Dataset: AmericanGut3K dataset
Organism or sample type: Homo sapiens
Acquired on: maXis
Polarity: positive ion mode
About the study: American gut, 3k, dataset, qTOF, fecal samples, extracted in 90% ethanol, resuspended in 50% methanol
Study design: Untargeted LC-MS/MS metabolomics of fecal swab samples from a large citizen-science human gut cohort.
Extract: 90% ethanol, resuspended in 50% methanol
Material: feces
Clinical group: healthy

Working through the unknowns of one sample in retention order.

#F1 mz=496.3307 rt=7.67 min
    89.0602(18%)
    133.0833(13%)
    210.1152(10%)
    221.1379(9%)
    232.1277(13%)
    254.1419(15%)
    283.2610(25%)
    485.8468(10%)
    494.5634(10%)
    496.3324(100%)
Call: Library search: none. No formula scored well. Fragments with one fitting formula: 89.0602 C4H9O2+.

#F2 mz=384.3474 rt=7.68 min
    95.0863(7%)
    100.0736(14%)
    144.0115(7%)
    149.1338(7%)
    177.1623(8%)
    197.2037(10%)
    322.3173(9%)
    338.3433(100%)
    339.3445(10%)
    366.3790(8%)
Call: Ion formula C23H46NO3+; adduct and structure open.

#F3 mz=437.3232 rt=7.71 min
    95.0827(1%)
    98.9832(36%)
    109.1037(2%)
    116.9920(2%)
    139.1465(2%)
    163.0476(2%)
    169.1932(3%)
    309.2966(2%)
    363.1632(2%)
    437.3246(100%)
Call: Ion formula probably C24H46NaO5+. Another ion of the same compound would help confirm this. Estimated probability 0.69.

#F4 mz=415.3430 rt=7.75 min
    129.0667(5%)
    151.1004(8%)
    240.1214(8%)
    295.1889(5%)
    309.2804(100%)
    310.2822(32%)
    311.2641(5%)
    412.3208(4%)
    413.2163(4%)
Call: Ion formula C24H47O5+; adduct and structure open. This scan alone may not settle the call.

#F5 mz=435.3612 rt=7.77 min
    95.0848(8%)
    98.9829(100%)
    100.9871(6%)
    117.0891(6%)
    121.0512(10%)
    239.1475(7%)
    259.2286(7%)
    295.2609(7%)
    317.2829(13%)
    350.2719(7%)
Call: Ion formula C24H52O4P+; adduct and structure open. This scan alone may not settle the call.

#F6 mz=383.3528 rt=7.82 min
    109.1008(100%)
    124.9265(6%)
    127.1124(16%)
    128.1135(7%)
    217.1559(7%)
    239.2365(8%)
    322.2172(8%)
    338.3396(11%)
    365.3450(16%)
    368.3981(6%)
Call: Likely formula C24H46O3 ([M+H]+, ion C24H47O3+). This scan alone may not settle the call. Estimated probability 0.74.
Peaks:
239.2365: C16H31O+
127.1124: C8H15O+
109.1008: C8H13+

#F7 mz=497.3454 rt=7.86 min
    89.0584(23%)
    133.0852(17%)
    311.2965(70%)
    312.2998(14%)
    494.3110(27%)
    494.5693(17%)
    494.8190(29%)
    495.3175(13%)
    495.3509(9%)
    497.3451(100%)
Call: Ion formula probably C28H49O7+. This scan alone may not settle the call.

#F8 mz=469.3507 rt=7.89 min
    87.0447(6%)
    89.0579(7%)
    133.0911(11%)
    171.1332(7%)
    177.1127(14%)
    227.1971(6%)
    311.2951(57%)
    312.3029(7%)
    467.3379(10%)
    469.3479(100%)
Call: Ion formula probably C27H49O6+. Another ion of the same compound would help confirm this. Estimated probability 0.63.
Peaks:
469.3479: precursor
311.2951: C20H39O2+
87.0447: C4H7O2+

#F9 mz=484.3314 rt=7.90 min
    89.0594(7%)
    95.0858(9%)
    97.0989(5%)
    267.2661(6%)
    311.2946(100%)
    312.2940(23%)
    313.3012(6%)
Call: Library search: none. No formula scored well. Fragments with one fitting formula: 95.0858 C7H11+, 89.0594 C4H9O2+.

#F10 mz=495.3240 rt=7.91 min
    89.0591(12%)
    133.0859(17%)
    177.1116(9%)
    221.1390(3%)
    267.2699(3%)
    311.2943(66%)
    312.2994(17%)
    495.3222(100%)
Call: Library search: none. No formula scored well. Fragments with one fitting formula: 133.0859 C6H13O3+, 89.0591 C4H9O2+.

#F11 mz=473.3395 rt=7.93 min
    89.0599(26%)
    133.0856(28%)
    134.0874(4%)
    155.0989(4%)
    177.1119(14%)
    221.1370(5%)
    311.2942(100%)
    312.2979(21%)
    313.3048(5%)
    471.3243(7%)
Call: Ion formula probably C28H45N2O4+. This scan alone may not settle the call. Estimated probability 0.60.
Peaks:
311.2942: C20H39O2+

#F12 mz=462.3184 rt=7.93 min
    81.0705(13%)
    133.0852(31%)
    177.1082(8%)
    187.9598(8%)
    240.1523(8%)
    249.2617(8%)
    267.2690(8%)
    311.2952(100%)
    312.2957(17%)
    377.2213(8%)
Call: Ion formula probably C27H44NO5+. This scan alone may not settle the call. Estimated probability 0.81.
Structure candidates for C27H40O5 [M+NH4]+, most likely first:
CC1CCC2(OC1)OC1CC3C4CCC5CC(O)CCC5(C)C4C(=O)C(=O)C3(C)C1C2C (10%)
CC1COC2(OC3CC4C5CCC6CC(O)CCC6(C)C5CC(=O)C4(C)C3C2C)C(=O)C1 (7%)
Nummularogenin, CC1CCC2(OC1)OC1CC3C4CCC5CC(O)C(=O)CC5(C)C4CC(=O)C3(C)C1C2C (3%)
none of these (80%)
Peaks:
311.2952: C20H39O2+
267.2690: C18H35O+
81.0705: C6H9+

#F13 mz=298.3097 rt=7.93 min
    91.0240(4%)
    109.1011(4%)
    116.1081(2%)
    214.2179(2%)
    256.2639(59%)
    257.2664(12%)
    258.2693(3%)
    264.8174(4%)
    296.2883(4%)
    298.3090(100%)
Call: Tentatively N-ethylheptadecanamide, CCCCCCCCCCCCCCCCC(=O)NCC or a related isomer (C19H39NO, [M+H]+). Likely class: Fatty Acyls. This scan alone may not settle the call. Estimated probability 0.50.
Peaks:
298.3090: precursor
256.2639: C16H34NO+ loss of C3H6
109.1011: C8H13+

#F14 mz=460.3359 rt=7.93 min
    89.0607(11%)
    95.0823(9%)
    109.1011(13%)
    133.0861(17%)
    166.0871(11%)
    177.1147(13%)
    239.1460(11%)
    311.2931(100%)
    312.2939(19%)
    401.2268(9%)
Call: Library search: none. No formula scored well. Fragments with one fitting formula: 133.0861 C6H13O3+, 109.1011 C8H13+.

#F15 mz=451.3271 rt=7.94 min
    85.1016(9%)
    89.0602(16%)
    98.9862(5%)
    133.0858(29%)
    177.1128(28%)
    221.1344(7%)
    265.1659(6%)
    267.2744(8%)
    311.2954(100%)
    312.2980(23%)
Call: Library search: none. Formula candidates: C23H47O8+ (score 0.45, explains 54%). Fragments with one fitting formula: 89.0602 C4H9O2+, 85.1016 C6H13+.

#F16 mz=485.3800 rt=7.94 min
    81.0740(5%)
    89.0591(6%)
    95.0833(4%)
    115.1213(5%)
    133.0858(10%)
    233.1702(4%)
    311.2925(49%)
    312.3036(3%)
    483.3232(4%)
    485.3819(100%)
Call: Ion formula probably C28H53O6+. This scan alone may not settle the call. Estimated probability 0.76.
Structure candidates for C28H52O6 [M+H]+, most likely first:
C=C(C)C(=O)OCCOCCOCCOC(=O)CCCCCCCCCCCCCCCCC (20%)
none of these (80%)
Peaks:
311.2925: C20H39O2+

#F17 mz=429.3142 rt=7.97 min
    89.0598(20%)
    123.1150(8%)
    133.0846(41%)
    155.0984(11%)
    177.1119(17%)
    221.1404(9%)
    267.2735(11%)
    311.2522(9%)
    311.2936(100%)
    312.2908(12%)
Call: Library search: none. No formula scored well. Fragments with one fitting formula: 89.0598 C4H9O2+.

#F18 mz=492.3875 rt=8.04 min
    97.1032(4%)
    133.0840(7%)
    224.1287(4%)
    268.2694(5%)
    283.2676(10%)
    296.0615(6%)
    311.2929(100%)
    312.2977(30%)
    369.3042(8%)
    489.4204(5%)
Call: Ion formula probably C26H54NO7+. Another ion of the same compound would help confirm this. Estimated probability 0.69.
Peaks:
311.2929: C20H39O2+
224.1287: C12H18NO3+

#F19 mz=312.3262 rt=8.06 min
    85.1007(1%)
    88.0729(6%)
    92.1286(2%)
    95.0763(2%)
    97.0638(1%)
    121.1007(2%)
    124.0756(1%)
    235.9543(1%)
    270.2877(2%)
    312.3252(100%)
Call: Ion formula C20H42NO+; adduct and structure open. This scan alone may not settle the call.

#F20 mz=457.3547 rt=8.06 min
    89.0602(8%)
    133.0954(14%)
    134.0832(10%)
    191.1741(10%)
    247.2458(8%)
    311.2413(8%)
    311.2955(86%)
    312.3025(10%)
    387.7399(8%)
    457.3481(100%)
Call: Ion formula probably C26H49O6+. This scan alone may not settle the call. Estimated probability 0.83.
Peaks:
457.3481: precursor
311.2955: C20H39O2+

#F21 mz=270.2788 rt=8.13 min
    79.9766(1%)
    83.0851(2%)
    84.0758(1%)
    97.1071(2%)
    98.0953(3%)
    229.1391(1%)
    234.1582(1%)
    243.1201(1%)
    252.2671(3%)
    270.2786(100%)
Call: Ion formula C17H36NO+; adduct and structure open.

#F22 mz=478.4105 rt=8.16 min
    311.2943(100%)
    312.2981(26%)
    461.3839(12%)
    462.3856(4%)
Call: Ion formula C26H56NO6+; adduct and structure open. Some main peaks are unassigned, so the spectrum may be mixed.

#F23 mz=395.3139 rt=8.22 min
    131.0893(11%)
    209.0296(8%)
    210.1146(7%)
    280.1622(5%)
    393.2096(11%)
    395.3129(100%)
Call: Ion formula probably C24H43O4+. This scan alone may not settle the call.

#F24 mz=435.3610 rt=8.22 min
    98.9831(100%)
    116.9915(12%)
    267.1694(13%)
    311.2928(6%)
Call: [M+H]+ of C24H51O4P; best candidate, uncertain: Tris(2-ethylhexyl)phosphate, CCCCC(CC)COP(=O)(OCC(CC)CCCC)OCC(CC)CCCC. This scan alone may not settle the call. Estimated probability 0.51.
Structure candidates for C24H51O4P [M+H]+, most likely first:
Tris(2-ethylhexyl)phosphate, CCCCC(CC)COP(=O)(OCC(CC)CCCC)OCC(CC)CCCC (51%)
didodecyl hydrogen phosphate, CCCCCCCCCCCCOP(=O)(O)OCCCCCCCCCCCC (4%)
none of these (45%)
Peaks:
98.9831: H4O4P+

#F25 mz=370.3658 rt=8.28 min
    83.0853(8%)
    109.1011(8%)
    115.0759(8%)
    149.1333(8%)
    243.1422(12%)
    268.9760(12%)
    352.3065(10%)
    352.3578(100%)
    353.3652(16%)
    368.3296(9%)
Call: Likely formula C23H47NO2 ([M+H]+, ion C23H48NO2+). Estimated probability 0.89.
Peaks:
352.3578: C23H46NO+ loss of H2O
115.0759: C6H11O2+
109.1011: C8H13+
83.0853: C6H11+

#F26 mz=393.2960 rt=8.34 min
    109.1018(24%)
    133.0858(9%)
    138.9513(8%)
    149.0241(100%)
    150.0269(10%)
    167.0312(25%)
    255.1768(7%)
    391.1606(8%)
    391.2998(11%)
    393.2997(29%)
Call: Ion formula C22H42NaO4+; adduct and structure open. This scan alone may not settle the call.

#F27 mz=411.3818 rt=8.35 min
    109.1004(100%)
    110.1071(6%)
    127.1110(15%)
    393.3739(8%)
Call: Ion formula C26H51O3+; adduct and structure open. This scan alone may not settle the call. Estimated probability 0.91.
Structure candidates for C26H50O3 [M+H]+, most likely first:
4-(oxolan-2-yl)butan-2-yl octadecanoate, CCCCCCCCCCCCCCCCCC(=O)OC(C)CCC1CCCO1 (11%)
6-(oxiran-2-yl)hexyl octadecanoate, CCCCCCCCCCCCCCCCCC(=O)OCCCCCCC1CO1 (5%)
none of these (84%)
Peaks:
393.3739: C26H49O2+ loss of H2O
127.1110: C8H15O+
109.1004: C8H13+

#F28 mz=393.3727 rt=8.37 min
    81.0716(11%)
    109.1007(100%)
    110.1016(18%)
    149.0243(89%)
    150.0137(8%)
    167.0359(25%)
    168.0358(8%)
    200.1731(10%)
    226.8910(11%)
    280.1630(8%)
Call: Ion formula probably C26H49O2+. This scan alone may not settle the call.

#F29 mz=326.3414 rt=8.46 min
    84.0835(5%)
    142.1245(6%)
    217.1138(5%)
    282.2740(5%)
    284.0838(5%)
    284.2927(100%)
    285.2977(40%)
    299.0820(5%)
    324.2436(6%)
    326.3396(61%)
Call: Ion formula C21H44NO+; adduct and structure open. This scan alone may not settle the call. Estimated probability 0.91.
Structure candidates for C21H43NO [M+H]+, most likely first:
N-propan-2-yloctadecanamide, CCCCCCCCCCCCCCCCCC(=O)NC(C)C (10%)
16-methyl-N-propan-2-ylheptadecanamide, CC(C)CCCCCCCCCCCCCCC(=O)NC(C)C (5%)
none of these (85%)
Peaks:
326.3396: precursor
284.2927: C18H38NO+ loss of C3H6

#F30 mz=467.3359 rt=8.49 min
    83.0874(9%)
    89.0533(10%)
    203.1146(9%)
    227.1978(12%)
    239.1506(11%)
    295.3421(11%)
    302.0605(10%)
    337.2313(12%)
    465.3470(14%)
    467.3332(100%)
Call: Ion formula probably C27H47O6+. This scan alone may not settle the call.

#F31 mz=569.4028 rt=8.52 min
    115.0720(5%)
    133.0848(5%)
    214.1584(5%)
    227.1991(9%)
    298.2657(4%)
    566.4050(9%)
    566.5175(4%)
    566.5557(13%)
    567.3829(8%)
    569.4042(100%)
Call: Ion formula probably C30H58NaO8+. This scan alone may not settle the call.

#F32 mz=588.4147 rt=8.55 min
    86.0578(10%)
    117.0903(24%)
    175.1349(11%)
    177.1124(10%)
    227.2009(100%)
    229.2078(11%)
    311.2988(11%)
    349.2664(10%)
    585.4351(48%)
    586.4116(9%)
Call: Ion formula probably C31H58NO9+. This scan alone may not settle the call. Estimated probability 0.72.
Peaks:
227.2009: C14H27O2+
175.1349: C12H17N+•
117.0903: C6H13O2+

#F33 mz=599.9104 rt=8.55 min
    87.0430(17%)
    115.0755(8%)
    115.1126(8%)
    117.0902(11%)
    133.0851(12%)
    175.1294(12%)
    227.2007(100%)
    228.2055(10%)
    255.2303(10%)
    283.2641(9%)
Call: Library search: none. No formula scored well. Fragments with one fitting formula: 115.0755 C6H11O2+, 87.0430 C4H7O2+.

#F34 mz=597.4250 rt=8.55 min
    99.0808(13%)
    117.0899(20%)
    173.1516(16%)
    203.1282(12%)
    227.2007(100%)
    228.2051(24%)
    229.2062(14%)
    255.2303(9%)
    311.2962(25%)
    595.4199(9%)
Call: Ion formula probably C30H61O11+. This scan alone may not settle the call. Estimated probability 0.68.
Structure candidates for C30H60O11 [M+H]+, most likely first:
CCCCCCCCCCCC(=O)OCCOCCOCCOCCOCCOCCOCCOCCOCCO (24%)
none of these (76%)
Peaks:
255.2303: C16H31O2+
227.2007: C14H27O2+
203.1282: C10H19O4+
117.0899: C6H13O2+
99.0808: C6H11O+
